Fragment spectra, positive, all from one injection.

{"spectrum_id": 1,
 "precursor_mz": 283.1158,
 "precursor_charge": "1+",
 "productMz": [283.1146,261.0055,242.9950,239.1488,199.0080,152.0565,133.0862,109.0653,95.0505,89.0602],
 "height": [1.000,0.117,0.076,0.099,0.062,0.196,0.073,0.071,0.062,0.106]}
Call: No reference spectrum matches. No formula scored well. Low-mass fragments fit 109.0653 C7H9O+, 89.0602 C4H9O2+. Possible markers: 89.0602 (polyethylene glycol unit). It comes off at 39 s.

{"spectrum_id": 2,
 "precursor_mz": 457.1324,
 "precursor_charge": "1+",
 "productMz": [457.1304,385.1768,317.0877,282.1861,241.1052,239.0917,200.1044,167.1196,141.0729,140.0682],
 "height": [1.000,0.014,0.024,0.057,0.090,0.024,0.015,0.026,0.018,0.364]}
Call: Ion formula probably C18H26NaO12+. This ion alone may not settle the call. It comes off at 39 s.

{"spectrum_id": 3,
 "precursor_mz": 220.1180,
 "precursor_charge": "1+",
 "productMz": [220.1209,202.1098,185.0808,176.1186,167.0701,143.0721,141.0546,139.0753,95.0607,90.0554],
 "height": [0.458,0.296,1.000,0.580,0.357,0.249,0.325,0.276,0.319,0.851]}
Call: Tentatively pantothenic acid, CC(C)(CO)C(O)C(=O)NCCC(=O)O (C9H17NO5, [M+H]+). A better scan would help confirm this. It comes off at 39 s.
Peak formulas, by exact mass: 90.0554 C3H8NO2+ | 139.0753 C8H11O2+ loss of CH7NO3 | 141.0546 C7H9O3+ loss of C2H9NO2 | 167.0701 C9H11O3+ loss of 2 H2O + NH3 | 185.0808 C9H13O4+ loss of H2O + NH3
Structure candidates for C9H17NO5 [M+H]+, most likely first: pantothenic acid, CC(C)(CO)C(O)C(=O)NCCC(=O)O, p=0.53 | none of these, p=0.47

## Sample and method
Listed for the study as a whole: Homo sapiens, environmental samples
Acquired on: Orbitrap (Q-Exactive)
Preparation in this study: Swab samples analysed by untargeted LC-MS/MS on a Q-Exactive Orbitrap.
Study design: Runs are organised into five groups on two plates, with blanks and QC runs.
Material: swab
